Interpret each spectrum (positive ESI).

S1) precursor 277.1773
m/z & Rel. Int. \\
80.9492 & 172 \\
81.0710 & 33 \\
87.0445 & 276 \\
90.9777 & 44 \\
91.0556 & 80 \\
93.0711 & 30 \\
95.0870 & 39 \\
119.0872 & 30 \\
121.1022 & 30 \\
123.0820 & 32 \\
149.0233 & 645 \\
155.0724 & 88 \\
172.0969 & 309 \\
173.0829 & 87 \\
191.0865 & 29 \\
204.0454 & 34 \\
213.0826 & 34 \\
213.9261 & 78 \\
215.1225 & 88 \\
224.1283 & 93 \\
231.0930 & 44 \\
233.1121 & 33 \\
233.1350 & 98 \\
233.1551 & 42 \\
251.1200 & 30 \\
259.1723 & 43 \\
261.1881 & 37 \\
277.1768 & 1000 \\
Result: Small ions: 172.0969 C8H14NO3+, 87.0445 C4H7O2+. Elutes at 2.9 min.

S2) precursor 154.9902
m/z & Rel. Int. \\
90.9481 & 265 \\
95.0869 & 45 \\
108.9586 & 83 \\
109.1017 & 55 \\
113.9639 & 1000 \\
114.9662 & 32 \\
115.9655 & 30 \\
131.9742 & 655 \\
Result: Reads as inorganic or metal-containing ion. Confidence 0.80. Elutes at 3.0 min.

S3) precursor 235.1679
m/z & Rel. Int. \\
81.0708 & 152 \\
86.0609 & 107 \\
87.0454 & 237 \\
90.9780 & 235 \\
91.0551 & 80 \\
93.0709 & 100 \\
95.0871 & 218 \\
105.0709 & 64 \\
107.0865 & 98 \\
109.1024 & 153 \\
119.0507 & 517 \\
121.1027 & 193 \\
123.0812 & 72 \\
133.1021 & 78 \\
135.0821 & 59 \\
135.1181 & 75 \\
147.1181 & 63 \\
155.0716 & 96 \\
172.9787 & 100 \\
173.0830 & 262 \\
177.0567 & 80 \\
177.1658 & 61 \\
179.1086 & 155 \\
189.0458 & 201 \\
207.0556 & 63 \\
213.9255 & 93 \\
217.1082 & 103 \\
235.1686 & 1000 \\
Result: Tentative composition C15H23O2+. The call may need more than this one scan. Elutes at 3.0 min.

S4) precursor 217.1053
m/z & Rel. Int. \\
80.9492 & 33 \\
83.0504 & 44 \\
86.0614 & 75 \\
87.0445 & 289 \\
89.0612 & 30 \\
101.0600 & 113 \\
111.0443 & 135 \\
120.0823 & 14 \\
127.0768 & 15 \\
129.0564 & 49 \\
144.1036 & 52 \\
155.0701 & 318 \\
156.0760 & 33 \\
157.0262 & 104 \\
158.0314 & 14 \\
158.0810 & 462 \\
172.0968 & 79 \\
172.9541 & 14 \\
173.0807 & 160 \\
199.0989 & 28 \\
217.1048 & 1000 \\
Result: Tentative composition C9H14N4NaO+. The call may need more than this one scan. Elutes at 3.0 min.

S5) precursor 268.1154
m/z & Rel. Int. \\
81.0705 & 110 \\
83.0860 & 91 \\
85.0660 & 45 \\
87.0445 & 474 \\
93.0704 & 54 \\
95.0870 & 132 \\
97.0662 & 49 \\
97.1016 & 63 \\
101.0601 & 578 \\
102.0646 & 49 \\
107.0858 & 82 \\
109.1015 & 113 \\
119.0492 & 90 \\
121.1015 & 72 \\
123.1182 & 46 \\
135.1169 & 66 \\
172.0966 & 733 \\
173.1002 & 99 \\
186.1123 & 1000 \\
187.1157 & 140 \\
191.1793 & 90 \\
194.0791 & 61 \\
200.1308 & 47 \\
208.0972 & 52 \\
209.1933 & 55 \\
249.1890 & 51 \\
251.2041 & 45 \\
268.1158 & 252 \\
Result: Small ions: 172.0966 C8H14NO3+, 109.1015 C8H13+, 107.0858 C8H11+, 101.0601 C5H9O2+, 97.1016 C7H13+, 93.0704 C7H9+, 87.0445 C4H7O2+, 83.0860 C6H11+, 81.0705 C6H9+. Formula candidates: C11H19NNaO5+ (score 0.09, explains 80%). Elutes at 3.0 min.

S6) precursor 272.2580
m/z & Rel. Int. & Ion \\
83.0860 & 35 &  \\
226.2526 & 1000 & C15H32N+ \\
227.2560 & 212 &  \\
272.2580 & 117 & precursor \\
Result: [M+H]+ of C16H33NO2; a weak lead is 2-aminohexadecanoic acid, CCCCCCCCCCCCCCC(N)C(=O)O or something close to it. Class: Carboxylic acids and derivatives. Confidence 0.53. Elutes at 3.0 min.
Chance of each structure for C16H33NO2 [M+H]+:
  2-aminohexadecanoic acid, CCCCCCCCCCCCCCC(N)C(=O)O 53%
  something else 47%

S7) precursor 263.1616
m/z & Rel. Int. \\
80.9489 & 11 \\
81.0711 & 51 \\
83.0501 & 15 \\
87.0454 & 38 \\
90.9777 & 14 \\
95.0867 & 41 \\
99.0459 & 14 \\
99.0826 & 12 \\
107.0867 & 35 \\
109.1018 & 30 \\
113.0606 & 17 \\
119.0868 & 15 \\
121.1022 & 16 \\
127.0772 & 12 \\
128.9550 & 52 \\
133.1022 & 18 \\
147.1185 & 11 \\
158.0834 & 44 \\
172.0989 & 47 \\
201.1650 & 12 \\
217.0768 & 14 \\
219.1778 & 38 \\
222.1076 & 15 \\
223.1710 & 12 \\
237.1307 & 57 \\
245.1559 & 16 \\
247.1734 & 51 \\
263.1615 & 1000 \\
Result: Tentative composition C14H24NaO3+. The call may need more than this one scan. Elutes at 3.0 min.

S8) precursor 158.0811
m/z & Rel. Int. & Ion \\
86.0606 & 358 & C4H8NO+ \\
87.0445 & 67 & C4H7O2+ \\
87.0649 & 18 &  \\
88.9700 & 14 &  \\
90.9483 & 24 &  \\
90.9781 & 57 &  \\
97.0081 & 33 &  \\
102.0928 & 50 &  \\
106.9935 & 33 &  \\
107.9517 & 13 &  \\
112.0759 & 78 & C6H10NO+ \\
113.9638 & 53 &  \\
114.0563 & 13 &  \\
117.9613 & 17 &  \\
125.0027 & 105 &  \\
125.9626 & 15 &  \\
128.9508 & 50 &  \\
131.9760 & 48 &  \\
135.9452 & 28 &  \\
146.9616 & 47 &  \\
149.9848 & 30 &  \\
153.9580 & 19 &  \\
158.0811 & 1000 & precursor \\
Result: Tentative composition C7H12NO3+. The call may need more than this one scan. Confidence 0.82. Elutes at 3.0 min.

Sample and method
Organism: Rothia sp.
Instrument: Q-Exactive
Study design: Non-targeted LC-MS/MS profiling of methanol extracts from two Rothia isolates, with an agar blank, to look at their metabolites including valinomycin. The design compares two isolates.
Preparation in this study: Methanol extracts of Rothia isolates analysed by non-targeted LC-MS/MS on a Q-Exactive.
Strain: isolate 4
Extract: methanol
Dataset: Rothia Isolates
